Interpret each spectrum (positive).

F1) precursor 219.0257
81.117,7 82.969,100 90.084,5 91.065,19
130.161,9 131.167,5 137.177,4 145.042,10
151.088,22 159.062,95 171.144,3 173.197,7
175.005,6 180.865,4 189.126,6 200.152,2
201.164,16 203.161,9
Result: Reads as inorganic or metal-containing ion. This scan alone may not settle the call. Estimated probability 0.78. tR 125 s.

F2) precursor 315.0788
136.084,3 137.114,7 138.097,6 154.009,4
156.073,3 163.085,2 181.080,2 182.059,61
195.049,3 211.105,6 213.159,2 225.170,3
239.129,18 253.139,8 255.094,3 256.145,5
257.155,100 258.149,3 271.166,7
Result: Tentative composition C10H16N2NaO8+. This scan alone may not settle the call. Some main peaks are unassigned, so the spectrum may be mixed. tR 125 s.

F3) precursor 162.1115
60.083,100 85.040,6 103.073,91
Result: Tentative composition C7H16NO3+. This scan alone may not settle the call. Some main peaks are unassigned, so the spectrum may be mixed. tR 130 s.

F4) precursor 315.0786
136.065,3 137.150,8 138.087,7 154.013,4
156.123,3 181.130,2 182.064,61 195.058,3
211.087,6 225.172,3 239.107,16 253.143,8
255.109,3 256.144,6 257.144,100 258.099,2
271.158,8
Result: Tentative composition C10H16N2NaO8+. This scan alone may not settle the call. Some main peaks are unassigned, so the spectrum may be mixed. tR 126 s.

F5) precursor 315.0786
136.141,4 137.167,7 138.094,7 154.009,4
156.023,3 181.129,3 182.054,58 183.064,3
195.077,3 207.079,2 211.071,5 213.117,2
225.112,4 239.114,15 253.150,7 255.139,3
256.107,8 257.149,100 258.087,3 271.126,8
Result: Tentative composition C10H16N2NaO8+. This scan alone may not settle the call. Some main peaks are unassigned, so the spectrum may be mixed. tR 127 s.

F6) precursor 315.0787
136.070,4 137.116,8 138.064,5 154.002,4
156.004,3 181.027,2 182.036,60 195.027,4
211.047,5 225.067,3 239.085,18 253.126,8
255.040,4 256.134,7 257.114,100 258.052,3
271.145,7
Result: Tentative composition C10H16N2NaO8+. This scan alone may not settle the call. Some main peaks are unassigned, so the spectrum may be mixed. tR 124 s.

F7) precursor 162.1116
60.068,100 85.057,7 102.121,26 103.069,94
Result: Tentative composition C7H16NO3+. This scan alone may not settle the call. Some main peaks are unassigned, so the spectrum may be mixed. tR 125 s.

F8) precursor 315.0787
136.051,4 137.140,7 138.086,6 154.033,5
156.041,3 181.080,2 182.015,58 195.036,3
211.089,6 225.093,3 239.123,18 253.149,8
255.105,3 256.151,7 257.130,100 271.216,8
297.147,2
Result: Tentative composition C10H16N2NaO8+. This scan alone may not settle the call. Some main peaks are unassigned, so the spectrum may be mixed. tR 125 s.

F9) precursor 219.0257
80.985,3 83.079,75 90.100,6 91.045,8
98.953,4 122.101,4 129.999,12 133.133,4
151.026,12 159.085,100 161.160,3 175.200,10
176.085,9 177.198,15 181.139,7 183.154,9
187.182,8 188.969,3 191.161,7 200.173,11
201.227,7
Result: Reads as inorganic or metal-containing ion. This scan alone may not settle the call. Estimated probability 0.78. tR 126 s.

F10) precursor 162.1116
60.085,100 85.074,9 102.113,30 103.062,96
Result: Tentative composition C7H16NO3+. This scan alone may not settle the call. tR 126 s.

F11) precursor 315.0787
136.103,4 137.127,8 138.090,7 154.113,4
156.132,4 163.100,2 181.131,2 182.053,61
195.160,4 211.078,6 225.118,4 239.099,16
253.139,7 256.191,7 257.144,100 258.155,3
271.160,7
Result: Tentative composition C10H16N2NaO8+. This scan alone may not settle the call. Some main peaks are unassigned, so the spectrum may be mixed. tR 131 s.

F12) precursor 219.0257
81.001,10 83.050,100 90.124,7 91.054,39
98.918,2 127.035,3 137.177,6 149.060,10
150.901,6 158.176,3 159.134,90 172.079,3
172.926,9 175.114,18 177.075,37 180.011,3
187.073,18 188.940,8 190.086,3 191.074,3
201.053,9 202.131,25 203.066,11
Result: Reads as inorganic or metal-containing ion. This scan alone may not settle the call. Estimated probability 0.76. tR 126 s.

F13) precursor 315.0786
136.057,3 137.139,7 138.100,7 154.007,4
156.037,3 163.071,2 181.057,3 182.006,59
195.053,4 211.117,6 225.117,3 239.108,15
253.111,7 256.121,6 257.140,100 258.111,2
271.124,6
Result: Tentative composition C10H16N2NaO8+. This scan alone may not settle the call. Some main peaks are unassigned, so the spectrum may be mixed. tR 130 s.

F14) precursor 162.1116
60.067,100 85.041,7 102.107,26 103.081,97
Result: Tentative composition C7H16NO3+. This scan alone may not settle the call. Some main peaks are unassigned, so the spectrum may be mixed. tR 125 s.

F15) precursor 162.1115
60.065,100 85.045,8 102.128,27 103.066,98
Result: Tentative composition C7H16NO3+. This scan alone may not settle the call. Some main peaks are unassigned, so the spectrum may be mixed. tR 127 s.

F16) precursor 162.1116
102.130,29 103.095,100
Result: Tentative composition C7H16NO3+. This scan alone may not settle the call. Some main peaks are unassigned, so the spectrum may be mixed. tR 130 s.

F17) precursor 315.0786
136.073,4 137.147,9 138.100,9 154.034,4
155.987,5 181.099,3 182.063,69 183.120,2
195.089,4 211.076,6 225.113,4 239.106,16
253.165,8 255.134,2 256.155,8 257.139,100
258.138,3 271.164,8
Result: Tentative composition C10H16N2NaO8+. This scan alone may not settle the call. Some main peaks are unassigned, so the spectrum may be mixed. tR 129 s.

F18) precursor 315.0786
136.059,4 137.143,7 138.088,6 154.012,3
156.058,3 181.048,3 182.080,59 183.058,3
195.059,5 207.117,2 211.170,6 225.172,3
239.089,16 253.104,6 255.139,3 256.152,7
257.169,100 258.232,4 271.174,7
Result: Tentative composition C10H16N2NaO8+. This scan alone may not settle the call. Some main peaks are unassigned, so the spectrum may be mixed. tR 129 s.

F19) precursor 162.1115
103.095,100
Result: Tentative composition C7H16NO3+. This scan alone may not settle the call. Some main peaks are unassigned, so the spectrum may be mixed. tR 128 s.

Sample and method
Source: Homo sapiens
MS platform: LTQ Orbitrap Velos (Thermo Scientific)
Material: maternal plasma
Data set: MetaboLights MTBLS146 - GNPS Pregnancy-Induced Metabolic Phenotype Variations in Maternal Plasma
Keywords: Homo sapiens
